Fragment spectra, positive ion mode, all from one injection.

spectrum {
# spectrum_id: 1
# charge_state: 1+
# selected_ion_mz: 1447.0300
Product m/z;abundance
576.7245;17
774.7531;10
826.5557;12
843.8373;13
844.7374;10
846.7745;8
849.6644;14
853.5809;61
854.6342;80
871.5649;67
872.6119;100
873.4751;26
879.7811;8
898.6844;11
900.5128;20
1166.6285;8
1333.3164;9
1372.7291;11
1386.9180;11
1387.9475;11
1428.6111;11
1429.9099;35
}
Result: Best ion formula, uncertain: C79H150NO17P2+. Some main peaks are unassigned, so the spectrum may be mixed. Retention 85.2 min.

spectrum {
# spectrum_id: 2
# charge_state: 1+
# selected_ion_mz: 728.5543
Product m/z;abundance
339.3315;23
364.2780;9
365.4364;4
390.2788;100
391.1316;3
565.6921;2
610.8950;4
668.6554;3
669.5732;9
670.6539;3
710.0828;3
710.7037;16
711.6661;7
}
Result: Likely the lipid PE 36:1 (C41H80NO8P, [M+H-H2O]+). Retention 84.9 min.
Assigned peaks: m/z 390.2788 C27H36NO+

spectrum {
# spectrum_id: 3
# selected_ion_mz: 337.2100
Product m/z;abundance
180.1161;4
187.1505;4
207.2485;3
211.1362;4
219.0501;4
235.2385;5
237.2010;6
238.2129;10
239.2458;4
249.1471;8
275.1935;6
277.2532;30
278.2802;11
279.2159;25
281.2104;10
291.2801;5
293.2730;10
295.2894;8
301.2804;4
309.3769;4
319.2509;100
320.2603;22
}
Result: Best ion formula, uncertain: C18H29N2O4+. This scan alone may not settle the call. Some main peaks are unassigned, so the spectrum may be mixed. Retention 84.8 min.

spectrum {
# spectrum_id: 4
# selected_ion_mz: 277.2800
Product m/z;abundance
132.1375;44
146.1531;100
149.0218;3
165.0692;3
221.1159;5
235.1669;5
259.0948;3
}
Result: No confident formula. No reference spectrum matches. Retention 85.0 min.

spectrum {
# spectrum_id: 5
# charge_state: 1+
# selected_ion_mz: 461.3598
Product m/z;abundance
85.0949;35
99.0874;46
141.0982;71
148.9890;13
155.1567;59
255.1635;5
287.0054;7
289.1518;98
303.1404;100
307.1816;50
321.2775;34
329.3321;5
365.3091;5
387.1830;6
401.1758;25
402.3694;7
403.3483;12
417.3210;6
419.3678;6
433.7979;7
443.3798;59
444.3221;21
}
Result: Best ion formula, uncertain: C29H49O4+. This scan alone may not settle the call. Some main peaks are unassigned, so the spectrum may be mixed. Retention 84.7 min.

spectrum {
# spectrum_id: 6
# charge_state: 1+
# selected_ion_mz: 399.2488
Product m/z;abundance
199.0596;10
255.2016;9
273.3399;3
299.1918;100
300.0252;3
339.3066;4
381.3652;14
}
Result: Ion formula C18H40O7P+; adduct and structure open. This scan alone may not settle the call. Some main peaks are unassigned, so the spectrum may be mixed. Retention 83.8 min.

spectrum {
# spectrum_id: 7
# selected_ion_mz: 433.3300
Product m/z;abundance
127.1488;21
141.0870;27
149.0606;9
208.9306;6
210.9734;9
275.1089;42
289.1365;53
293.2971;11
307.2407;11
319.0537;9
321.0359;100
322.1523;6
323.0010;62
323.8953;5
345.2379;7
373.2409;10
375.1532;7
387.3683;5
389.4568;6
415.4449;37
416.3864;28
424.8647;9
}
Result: Best ion formula, uncertain: C27H45O4+. This scan alone may not settle the call. Some main peaks are unassigned, so the spectrum may be mixed. Retention 85.2 min.

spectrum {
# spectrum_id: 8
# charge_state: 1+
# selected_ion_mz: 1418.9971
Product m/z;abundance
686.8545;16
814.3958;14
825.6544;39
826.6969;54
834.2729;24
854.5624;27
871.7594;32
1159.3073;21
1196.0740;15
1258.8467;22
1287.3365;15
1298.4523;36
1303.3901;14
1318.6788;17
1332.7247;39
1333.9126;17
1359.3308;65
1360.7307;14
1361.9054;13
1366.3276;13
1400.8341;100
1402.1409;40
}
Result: Best ion formula, uncertain: C77H146NO17P2+. Some main peaks are unassigned, so the spectrum may be mixed. Retention 83.8 min.

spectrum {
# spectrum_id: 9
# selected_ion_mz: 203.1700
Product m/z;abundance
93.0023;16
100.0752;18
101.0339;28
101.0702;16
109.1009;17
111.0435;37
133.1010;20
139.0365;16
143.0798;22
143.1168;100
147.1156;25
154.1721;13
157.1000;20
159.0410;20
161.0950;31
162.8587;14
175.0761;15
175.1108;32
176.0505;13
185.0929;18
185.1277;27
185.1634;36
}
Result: No confident formula. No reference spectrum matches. Retention 85.4 min.

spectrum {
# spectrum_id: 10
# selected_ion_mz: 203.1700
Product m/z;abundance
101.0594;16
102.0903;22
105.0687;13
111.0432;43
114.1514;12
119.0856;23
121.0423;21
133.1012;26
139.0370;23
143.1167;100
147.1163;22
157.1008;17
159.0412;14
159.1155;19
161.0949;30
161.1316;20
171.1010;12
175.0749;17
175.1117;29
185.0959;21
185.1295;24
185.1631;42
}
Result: No confident formula. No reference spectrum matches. Retention 83.8 min.

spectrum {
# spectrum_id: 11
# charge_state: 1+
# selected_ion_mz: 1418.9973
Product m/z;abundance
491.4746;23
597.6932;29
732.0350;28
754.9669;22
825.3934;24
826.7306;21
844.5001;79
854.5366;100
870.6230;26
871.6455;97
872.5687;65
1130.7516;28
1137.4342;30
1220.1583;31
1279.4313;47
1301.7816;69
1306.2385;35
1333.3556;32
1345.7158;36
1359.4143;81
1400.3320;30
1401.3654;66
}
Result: Best ion formula, uncertain: C77H146NO17P2+. Some main peaks are unassigned, so the spectrum may be mixed. Retention 85.3 min.

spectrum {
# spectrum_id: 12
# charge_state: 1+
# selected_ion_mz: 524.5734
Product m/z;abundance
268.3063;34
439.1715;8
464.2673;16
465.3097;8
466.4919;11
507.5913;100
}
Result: Best ion formula, uncertain: C35H74NO+. Retention 84.8 min.

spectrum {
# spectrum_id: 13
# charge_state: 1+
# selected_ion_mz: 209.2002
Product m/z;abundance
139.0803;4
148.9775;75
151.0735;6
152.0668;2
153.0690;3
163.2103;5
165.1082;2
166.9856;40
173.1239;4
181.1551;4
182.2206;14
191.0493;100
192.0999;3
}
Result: Ion formula C13H25N2+; adduct and structure open. This scan alone may not settle the call. Some main peaks are unassigned, so the spectrum may be mixed. Retention 84.4 min.

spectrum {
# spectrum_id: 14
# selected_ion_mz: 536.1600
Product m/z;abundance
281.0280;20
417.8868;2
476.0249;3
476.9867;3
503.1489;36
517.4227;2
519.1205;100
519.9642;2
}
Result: Reads as siloxane background ion. This scan alone may not settle the call. Retention 83.9 min.

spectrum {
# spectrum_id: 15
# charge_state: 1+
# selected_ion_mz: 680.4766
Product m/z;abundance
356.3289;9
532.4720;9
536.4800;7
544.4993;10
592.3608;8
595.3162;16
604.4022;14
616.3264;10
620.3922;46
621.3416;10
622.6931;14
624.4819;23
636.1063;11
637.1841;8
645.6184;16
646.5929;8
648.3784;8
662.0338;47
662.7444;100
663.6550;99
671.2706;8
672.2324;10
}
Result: Best ion formula, uncertain: C42H67NO4P+. Another ion of the same compound would help confirm this. Retention 84.3 min.

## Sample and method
Organism: Homo sapiens
Mass spectrometer: LTQ Orbitrap Velos
Material: primary human airway epithelial cells
Method: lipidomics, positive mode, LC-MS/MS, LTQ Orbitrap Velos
Treatment: icMERS-CoV infection
Time: 48 h
Extract: MPLEx chloroform/methanol, lipid phase
Project: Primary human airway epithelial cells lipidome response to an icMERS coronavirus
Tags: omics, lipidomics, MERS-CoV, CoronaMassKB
